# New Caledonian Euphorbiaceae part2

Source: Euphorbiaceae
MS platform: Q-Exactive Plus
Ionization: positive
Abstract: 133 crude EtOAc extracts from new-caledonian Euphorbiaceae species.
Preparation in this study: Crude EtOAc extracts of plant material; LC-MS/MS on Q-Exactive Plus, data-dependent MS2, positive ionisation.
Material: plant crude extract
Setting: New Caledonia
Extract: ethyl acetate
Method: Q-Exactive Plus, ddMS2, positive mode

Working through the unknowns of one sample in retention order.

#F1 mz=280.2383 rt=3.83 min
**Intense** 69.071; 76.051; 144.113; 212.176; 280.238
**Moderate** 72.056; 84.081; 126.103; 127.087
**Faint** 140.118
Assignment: Small ions: 144.113 C6H14N3O+, 140.118 C7H14N3+, 127.087 C6H11N2O+, 126.103 C6H12N3+, 84.081 C5H10N+, 69.071 C5H9+.

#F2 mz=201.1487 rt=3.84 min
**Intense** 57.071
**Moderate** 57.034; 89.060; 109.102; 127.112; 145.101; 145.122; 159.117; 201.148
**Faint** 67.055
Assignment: Small ions: 127.112 C8H15O+, 109.102 C8H13+, 89.060 C4H9O2+.

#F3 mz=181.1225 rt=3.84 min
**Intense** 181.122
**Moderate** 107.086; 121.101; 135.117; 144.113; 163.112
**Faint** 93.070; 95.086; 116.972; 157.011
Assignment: Small ions: 135.117 C10H15+, 121.101 C9H13+, 107.086 C8H11+, 95.086 C7H11+, 93.070 C7H9+.

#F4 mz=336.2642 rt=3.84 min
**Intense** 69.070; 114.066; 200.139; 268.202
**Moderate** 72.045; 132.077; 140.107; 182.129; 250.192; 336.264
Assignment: Small ions: 140.107 C8H14NO+, 114.066 C4H8N3O+, 72.045 C3H6NO+, 69.070 C5H9+.

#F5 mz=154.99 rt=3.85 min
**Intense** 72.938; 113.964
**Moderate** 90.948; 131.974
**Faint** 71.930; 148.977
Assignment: Reads as inorganic or metal-containing ion.

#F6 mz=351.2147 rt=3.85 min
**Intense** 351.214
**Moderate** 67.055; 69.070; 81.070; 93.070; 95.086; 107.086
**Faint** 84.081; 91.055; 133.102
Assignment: Small ions: 133.102 C10H13+, 107.086 C8H11+, 95.086 C7H11+, 93.070 C7H9+, 91.055 C7H7+, 84.081 C5H10N+, 81.070 C6H9+, 69.070 C5H9+, 67.055 C5H7+.

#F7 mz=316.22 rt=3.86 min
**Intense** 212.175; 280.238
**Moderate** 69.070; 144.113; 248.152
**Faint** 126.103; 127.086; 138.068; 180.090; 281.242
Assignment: Small ions: 69.070 C5H9+.

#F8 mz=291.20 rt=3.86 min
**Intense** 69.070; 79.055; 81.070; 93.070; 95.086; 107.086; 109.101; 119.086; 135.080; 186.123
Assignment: Small ions: 81.070 C6H9+, 79.055 C6H7+, 69.070 C5H9+.
